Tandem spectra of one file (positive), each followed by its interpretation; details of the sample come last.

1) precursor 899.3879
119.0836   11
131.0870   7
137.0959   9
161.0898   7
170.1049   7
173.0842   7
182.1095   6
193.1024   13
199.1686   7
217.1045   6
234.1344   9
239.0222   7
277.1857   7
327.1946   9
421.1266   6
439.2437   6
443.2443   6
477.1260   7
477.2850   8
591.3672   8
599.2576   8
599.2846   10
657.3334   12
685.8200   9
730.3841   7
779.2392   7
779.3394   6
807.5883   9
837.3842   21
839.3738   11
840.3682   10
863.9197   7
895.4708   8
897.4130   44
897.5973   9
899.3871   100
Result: Tentative composition C41H64NaO20+. A better scan would help confirm this. Elutes at 5.7 min.

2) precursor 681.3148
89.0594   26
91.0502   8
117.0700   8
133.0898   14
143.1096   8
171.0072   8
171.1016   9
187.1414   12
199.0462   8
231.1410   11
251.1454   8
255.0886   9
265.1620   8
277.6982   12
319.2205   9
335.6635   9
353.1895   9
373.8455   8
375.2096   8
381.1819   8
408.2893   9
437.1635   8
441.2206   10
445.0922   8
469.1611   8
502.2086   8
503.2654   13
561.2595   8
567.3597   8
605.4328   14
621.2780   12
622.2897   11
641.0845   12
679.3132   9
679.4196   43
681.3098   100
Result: By mass alone: 117.0700 C9H9+, 89.0594 C4H9O2+. Elutes at 5.7 min.

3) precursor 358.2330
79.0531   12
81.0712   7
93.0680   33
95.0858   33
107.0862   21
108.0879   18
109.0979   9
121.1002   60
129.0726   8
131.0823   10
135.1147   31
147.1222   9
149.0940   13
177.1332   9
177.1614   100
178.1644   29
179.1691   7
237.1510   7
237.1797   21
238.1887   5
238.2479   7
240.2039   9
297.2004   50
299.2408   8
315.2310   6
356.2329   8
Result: By mass alone: 121.1002 C9H13+, 95.0858 C7H11+, 79.0531 C6H7+. Elutes at 5.7 min.

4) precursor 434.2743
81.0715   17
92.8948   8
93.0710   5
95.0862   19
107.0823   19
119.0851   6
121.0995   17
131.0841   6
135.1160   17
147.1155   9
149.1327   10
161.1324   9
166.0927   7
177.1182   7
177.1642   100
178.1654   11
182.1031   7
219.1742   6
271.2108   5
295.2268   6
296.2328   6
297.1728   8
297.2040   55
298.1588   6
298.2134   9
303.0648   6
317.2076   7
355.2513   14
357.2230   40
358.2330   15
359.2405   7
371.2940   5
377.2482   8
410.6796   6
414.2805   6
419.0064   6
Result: Ion formula C21H40NO8+; adduct and structure open. A better scan would help confirm this. Elutes at 5.7 min.

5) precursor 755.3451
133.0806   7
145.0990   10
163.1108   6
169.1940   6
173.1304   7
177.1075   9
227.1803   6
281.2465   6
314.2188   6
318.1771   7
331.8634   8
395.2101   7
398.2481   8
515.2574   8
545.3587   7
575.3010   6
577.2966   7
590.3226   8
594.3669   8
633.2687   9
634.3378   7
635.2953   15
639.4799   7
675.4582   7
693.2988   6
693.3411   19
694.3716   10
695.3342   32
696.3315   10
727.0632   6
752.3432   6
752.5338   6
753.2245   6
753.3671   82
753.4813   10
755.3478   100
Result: By mass alone: 169.1940 C12H25+. Elutes at 5.7 min.

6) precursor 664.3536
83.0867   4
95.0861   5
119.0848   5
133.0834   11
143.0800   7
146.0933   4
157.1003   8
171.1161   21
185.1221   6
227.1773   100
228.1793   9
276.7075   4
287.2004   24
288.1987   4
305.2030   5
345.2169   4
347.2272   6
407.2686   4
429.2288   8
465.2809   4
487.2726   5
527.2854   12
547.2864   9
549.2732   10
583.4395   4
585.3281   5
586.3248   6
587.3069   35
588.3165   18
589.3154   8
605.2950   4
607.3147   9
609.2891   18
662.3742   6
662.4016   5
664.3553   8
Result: Tentative composition C31H54NO14+. Another ion of the same compound would help confirm this. Confidence 0.79. Elutes at 5.7 min.

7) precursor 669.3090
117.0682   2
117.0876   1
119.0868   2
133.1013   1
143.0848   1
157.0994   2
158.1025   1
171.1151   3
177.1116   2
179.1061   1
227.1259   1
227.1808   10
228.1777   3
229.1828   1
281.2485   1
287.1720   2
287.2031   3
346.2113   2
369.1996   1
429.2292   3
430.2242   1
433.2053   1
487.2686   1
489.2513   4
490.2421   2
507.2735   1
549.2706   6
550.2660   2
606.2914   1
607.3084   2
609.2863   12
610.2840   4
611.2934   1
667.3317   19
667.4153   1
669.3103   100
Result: Precursor loses C2H4O2 to 609.2863. By mass alone: 171.1151 C13H15+, 157.0994 C12H13+, 143.0848 C11H11+. Elutes at 5.7 min.

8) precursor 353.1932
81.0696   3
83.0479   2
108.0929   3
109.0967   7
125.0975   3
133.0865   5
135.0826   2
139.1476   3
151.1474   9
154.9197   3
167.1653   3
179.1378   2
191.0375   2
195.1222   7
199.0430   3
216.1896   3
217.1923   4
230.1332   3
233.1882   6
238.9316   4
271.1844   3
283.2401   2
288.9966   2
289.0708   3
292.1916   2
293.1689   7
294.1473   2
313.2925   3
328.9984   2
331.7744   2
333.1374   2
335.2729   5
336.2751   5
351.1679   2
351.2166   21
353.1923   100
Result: Precursor loses C2H4O2 to 293.1689. Tentative composition C17H30NaO6+. A better scan would help confirm this. Elutes at 5.8 min.

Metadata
Organism: Homo sapiens
MS platform: maXis
Study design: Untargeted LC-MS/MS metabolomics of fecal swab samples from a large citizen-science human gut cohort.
Clinical group: healthy
Material: feces
Extract: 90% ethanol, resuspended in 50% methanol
Title: AmericanGut3K dataset
MassIVE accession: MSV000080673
